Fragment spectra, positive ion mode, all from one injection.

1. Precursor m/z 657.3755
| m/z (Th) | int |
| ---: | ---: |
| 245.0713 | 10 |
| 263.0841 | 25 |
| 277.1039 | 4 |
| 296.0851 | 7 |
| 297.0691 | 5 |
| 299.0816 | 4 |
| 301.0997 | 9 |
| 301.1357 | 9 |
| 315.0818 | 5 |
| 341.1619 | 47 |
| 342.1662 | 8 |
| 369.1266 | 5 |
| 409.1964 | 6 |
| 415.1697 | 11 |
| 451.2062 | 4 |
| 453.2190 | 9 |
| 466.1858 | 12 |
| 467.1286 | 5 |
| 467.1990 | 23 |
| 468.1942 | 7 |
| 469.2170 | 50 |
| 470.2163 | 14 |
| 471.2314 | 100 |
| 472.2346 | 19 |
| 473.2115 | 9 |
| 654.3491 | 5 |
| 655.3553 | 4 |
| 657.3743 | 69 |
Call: Best ion formula, uncertain: C28H58NaO15+. Another ion of the same compound would help confirm this. Observed at 209 s.

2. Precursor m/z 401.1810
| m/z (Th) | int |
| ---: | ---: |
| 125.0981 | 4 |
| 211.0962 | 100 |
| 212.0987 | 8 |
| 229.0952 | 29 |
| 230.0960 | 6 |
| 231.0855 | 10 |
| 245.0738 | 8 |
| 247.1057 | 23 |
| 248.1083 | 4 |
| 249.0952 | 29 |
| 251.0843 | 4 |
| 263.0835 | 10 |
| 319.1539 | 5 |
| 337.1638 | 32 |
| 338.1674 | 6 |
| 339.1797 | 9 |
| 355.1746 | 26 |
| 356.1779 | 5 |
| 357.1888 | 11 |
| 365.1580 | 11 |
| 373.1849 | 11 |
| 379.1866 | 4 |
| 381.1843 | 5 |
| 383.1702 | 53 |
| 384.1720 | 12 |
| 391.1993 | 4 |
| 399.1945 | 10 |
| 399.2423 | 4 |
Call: Precursor loses H2O to 383.1702, CO to 373.1849, CH2O2 to 355.1746, CH2O2 + H2O to 337.1638. Formula: undetermined. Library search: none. Observed at 212 s.

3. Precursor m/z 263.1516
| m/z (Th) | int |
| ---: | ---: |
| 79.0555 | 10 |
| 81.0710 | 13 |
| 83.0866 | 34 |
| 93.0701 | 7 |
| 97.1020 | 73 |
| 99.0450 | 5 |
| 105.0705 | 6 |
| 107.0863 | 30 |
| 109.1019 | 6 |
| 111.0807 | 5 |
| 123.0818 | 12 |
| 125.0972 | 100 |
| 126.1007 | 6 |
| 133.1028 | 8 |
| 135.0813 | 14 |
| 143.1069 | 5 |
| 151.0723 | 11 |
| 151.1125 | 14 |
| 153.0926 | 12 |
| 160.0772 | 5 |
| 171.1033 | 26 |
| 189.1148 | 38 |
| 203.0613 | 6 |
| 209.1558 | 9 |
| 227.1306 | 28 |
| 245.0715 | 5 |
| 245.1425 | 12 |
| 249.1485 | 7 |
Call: Likely the lipid MG 9:1;O2 (C12H22O6, [M+H]+). (p = 0.75). Observed at 204 s.
Fragment ions: 227.1306 C12H19O4+ (loss of 2 H2O) | 171.1033 C9H15O3+ (loss of C3H8O3) | 153.0926 C9H13O2+ | 151.1125 C10H15O+ | 143.1069 C8H15O2+ | 135.0813 C9H11O+ | 133.1028 C10H13+ | 125.0972 C8H13O+ | 123.0818 C8H11O+ | 111.0807 C7H11O+ | 109.1019 C8H13+ | 107.0863 C8H11+ | 105.0705 C8H9+ | 99.0450 C5H7O2+ | 97.1020 C7H13+ | 93.0701 C7H9+ | 83.0866 C6H11+ | 81.0710 C6H9+ | 79.0555 C6H7+

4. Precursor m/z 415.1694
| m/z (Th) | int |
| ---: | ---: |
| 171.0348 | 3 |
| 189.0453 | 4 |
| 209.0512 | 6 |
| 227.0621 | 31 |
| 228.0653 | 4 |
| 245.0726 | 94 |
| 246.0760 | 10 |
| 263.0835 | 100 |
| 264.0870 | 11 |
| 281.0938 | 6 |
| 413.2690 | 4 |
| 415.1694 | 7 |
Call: Tentative formulas, best first: C22H27N2O4S+, score 0.35. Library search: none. Observed at 209 s.

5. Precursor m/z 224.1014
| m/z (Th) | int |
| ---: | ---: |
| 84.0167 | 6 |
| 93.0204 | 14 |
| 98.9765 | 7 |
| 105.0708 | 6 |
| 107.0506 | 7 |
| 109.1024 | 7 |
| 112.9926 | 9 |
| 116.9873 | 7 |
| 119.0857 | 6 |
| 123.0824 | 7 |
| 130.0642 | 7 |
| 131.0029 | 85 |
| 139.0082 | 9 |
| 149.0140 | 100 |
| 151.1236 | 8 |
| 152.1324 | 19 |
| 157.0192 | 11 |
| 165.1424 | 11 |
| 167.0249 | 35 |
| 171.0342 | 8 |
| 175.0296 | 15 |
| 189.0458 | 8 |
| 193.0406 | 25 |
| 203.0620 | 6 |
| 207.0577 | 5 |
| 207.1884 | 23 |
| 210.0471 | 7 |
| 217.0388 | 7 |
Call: Formula: undetermined. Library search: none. Observed at 206 s.

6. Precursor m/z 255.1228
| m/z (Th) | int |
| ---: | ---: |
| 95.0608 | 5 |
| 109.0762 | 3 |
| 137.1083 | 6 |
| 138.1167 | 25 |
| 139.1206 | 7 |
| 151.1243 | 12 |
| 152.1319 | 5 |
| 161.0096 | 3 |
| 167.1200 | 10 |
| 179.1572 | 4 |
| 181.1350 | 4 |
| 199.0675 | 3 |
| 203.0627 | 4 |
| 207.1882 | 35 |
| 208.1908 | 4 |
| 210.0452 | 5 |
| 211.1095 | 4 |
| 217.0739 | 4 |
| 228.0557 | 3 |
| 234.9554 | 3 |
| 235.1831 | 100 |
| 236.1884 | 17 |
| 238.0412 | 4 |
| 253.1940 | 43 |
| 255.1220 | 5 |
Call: Best ion formula, uncertain: C13H19O5+. This scan alone may not settle the call. Much of the strong signal is not assigned to this ion. Observed at 207 s.

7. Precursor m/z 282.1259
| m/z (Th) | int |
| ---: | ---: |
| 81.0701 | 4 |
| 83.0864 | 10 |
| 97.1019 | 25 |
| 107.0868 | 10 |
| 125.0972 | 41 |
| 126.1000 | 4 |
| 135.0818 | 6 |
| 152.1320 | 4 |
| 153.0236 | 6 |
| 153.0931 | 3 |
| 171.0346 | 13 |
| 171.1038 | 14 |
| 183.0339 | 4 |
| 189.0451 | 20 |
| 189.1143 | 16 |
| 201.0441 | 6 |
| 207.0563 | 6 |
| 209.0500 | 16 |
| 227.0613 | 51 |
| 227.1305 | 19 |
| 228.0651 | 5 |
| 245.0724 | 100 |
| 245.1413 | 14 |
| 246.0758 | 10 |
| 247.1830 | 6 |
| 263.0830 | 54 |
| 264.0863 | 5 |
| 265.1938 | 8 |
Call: Fragments with one fitting formula: 107.0868 C8H11+, 97.1019 C7H13+, 83.0864 C6H11+. Formula: undetermined. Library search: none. Observed at 204 s.

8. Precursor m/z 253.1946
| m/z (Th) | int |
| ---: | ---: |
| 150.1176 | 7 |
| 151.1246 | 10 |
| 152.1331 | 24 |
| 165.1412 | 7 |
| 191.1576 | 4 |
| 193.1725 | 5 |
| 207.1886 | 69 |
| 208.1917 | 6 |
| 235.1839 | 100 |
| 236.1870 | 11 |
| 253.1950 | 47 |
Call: Precursor loses H2O to 235.1839, CH2O2 to 207.1886. Fragments with one fitting formula: 151.1246 C9H15N2+. Formula: undetermined. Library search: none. Observed at 217 s.

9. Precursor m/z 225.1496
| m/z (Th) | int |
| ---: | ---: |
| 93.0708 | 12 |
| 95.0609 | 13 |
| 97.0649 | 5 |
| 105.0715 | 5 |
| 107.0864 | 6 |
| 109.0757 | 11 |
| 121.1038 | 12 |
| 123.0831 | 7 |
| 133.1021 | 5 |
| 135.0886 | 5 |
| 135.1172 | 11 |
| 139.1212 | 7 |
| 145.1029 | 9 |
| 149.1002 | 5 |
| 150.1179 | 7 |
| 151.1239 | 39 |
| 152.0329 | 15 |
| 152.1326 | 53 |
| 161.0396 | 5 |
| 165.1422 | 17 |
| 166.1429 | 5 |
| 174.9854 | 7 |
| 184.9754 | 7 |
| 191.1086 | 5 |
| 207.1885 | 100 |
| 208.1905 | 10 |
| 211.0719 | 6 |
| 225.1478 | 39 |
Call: Best ion formula, uncertain: C13H21O3+. This scan alone may not settle the call. Much of the strong signal is not assigned to this ion. Observed at 217 s.

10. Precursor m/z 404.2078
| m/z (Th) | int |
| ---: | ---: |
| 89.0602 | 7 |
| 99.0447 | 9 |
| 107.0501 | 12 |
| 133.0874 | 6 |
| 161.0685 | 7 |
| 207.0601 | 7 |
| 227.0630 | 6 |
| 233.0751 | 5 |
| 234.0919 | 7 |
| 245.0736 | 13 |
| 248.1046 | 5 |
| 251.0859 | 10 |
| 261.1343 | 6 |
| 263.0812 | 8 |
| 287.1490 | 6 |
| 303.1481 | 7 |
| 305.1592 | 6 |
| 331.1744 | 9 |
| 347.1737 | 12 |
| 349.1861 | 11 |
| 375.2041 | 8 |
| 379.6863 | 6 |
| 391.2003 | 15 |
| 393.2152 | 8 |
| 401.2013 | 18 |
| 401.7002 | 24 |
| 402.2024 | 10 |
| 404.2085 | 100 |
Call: Fragments with one fitting formula: 89.0602 C4H9O2+. Often a marker: 89.0602 (polyethylene glycol unit); isomers are possible. Formula: undetermined. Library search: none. Observed at 213 s.

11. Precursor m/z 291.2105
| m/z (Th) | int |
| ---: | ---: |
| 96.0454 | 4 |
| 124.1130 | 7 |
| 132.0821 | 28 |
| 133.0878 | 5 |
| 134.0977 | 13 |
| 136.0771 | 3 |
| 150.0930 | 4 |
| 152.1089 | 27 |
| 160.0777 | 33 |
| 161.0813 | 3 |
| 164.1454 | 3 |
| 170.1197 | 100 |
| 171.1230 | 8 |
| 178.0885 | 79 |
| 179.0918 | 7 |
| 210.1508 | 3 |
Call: Best ion formula, uncertain: C17H27N2O2+. This scan alone may not settle the call. (p = 0.60). Observed at 212 s.
Fragment ions: 178.0885 C10H12NO2+ | 170.1197 C9H16NO2+ | 160.0777 C10H10NO+ | 152.1089 C9H14NO+ | 134.0977 C9H12N+ | 132.0821 C9H10N+ | 124.1130 C8H14N+

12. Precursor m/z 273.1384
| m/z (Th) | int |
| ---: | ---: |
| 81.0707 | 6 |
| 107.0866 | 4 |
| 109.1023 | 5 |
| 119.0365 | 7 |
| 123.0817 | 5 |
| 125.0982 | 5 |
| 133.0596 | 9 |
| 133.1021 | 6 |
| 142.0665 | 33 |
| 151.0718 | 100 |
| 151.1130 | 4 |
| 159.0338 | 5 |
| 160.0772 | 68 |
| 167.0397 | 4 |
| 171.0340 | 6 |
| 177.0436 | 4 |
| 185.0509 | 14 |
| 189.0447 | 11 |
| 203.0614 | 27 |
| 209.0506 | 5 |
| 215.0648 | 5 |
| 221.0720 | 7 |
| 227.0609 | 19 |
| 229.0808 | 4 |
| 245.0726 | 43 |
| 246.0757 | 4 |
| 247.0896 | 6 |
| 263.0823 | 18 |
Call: Reads as calcium adduct ion (CaC12H25O4+). (p = 0.55). Observed at 204 s.

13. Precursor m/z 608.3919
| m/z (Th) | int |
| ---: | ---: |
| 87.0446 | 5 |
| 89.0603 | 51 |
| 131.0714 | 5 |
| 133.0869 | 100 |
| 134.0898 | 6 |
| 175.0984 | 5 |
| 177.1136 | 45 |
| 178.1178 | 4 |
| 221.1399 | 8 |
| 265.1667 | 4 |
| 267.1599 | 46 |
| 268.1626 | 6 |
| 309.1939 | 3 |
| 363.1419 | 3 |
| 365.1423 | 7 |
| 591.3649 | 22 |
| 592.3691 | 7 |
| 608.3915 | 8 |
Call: Tentatively HO-PEG13-OH, OCCOCCOCCOCCOCCOCCOCCOCCOCCOCCOCCOCCOCCO (C26H54O14, [M+NH4]+). Class: Organooxygen compounds. (p = 0.61). Observed at 202 s.
Possible structures for C26H54O14 [M+NH4]+ (probability): HO-PEG13-OH, OCCOCCOCCOCCOCCOCCOCCOCCOCCOCCOCCOCCOCCO (61%) | none of these (39%)
Fragment ions: 608.3915 precursor | 591.3649 C26H55O14+ (loss of NH3) | 267.1599 C15H23O4+ | 265.1667 C12H25O6+ | 221.1399 C10H21O5+ | 177.1136 C8H17O4+ | 175.0984 C8H15O4+ | 133.0869 C6H13O3+ | 131.0714 C6H11O3+ | 89.0603 C4H9O2+ | 87.0446 C4H7O2+

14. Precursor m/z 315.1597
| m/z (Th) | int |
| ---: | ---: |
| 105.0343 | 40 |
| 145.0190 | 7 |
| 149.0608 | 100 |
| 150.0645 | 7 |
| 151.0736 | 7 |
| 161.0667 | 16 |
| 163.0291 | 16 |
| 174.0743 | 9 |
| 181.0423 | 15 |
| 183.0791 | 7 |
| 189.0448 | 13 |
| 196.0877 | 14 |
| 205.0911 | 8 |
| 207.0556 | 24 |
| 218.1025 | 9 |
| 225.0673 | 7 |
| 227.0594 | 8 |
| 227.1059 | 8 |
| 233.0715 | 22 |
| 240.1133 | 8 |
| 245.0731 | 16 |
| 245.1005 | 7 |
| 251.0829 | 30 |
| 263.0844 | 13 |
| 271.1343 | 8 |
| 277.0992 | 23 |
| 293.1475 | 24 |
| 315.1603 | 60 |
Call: Best ion formula, uncertain: C19H23O4+. Observed at 203 s.

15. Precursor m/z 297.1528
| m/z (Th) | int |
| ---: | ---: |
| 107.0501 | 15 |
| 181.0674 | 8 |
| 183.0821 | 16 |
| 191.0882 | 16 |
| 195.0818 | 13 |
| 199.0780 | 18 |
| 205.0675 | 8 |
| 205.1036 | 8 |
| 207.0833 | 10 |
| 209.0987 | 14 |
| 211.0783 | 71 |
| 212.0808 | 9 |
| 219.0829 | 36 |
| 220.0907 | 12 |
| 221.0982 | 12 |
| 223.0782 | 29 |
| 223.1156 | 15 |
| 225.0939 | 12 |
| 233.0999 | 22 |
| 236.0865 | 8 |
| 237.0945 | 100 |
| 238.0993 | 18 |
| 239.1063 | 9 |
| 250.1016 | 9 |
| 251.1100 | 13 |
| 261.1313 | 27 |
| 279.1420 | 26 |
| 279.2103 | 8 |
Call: Likely metal adduct ion. (p = 0.77). Observed at 217 s.

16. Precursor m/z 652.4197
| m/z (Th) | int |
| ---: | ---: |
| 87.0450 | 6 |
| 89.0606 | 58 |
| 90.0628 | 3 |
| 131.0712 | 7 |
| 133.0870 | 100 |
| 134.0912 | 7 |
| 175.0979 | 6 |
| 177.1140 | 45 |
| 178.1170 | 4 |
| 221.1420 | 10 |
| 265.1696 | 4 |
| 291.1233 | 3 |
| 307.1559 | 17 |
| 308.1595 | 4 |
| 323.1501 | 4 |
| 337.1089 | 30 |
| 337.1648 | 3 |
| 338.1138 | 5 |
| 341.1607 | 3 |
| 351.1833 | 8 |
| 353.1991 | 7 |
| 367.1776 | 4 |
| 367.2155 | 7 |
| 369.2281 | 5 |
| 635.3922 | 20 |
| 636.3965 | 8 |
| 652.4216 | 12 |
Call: Tentatively HO-PEG14-OH, OCCOCCOCCOCCOCCOCCOCCOCCOCCOCCOCCOCCOCCOCCO (C28H58O15, [M+NH4]+). This scan alone may not settle the call. (p = 0.53). Observed at 208 s.
Possible structures for C28H58O15 [M+NH4]+ (probability): HO-PEG14-OH, OCCOCCOCCOCCOCCOCCOCCOCCOCCOCCOCCOCCOCCOCCO (53%) | none of these (47%)
Fragment ions: 635.3922 C28H59O15+ (loss of NH3) | 307.1559 C17H23O5+ | 177.1140 C8H17O4+ | 175.0979 C8H15O4+ | 133.0870 C6H13O3+ | 131.0712 C6H11O3+ | 89.0606 C4H9O2+ | 87.0450 C4H7O2+

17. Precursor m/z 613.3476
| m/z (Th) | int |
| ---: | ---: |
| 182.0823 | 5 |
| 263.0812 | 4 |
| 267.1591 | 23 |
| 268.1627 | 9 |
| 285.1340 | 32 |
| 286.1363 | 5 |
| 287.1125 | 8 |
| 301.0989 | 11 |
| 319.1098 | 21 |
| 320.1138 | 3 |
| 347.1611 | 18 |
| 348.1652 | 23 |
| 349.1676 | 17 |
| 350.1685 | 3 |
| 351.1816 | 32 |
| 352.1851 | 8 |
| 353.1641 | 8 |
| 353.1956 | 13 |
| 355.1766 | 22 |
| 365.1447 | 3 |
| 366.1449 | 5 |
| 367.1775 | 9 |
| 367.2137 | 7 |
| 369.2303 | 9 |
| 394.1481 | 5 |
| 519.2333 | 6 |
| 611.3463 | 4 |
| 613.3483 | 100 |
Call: Best ion formula, uncertain: C26H54NaO14+. Another ion of the same compound would help confirm this. Observed at 205 s.

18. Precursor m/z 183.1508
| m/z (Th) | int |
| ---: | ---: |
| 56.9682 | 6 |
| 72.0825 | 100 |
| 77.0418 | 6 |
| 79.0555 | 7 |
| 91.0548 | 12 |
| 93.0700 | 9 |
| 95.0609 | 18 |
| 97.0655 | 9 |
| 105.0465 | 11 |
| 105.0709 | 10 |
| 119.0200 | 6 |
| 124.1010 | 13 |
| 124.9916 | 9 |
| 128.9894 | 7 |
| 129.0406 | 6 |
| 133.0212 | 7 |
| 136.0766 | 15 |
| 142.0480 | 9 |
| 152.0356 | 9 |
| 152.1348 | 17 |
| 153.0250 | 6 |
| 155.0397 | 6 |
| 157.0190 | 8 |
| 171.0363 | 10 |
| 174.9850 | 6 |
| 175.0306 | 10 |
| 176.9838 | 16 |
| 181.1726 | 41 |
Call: Ion C10H19N2O+, likely [M+H]+ of C10H18N2O; structure open. This scan alone may not settle the call. (p = 0.79). Observed at 217 s.
Fragment ions: 105.0709 C8H9+ (loss of C2H10N2O) | 97.0655 C6H9O+ (loss of C4H10N2) | 95.0609 C5H7N2+ (loss of C5H12O) | 93.0700 C7H9+ (loss of C3H10N2O) | 91.0548 C7H7+ (loss of C3H12N2O) | 79.0555 C6H7+ | 72.0825 C4H10N+

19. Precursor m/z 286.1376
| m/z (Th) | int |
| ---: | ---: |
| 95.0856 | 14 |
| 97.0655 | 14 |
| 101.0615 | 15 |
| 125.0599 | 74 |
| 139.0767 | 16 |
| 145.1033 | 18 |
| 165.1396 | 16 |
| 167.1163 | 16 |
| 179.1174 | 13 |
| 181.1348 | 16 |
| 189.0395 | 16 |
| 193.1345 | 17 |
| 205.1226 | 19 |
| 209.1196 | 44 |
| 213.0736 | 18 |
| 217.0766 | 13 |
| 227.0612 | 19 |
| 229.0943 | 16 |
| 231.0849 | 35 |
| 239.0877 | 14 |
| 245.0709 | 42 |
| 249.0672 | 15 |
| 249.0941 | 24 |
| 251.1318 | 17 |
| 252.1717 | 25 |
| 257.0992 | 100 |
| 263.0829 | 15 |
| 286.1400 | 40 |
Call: Fragments with one fitting formula: 165.1396 C10H17N2+, 101.0615 C5H9O2+. Formula: undetermined. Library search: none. Observed at 206 s.

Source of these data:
Sample origin: Homo sapiens
MS platform: impact
Study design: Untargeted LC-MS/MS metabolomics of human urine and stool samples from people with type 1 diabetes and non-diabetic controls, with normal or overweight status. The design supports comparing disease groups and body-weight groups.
Material: Urine
Method: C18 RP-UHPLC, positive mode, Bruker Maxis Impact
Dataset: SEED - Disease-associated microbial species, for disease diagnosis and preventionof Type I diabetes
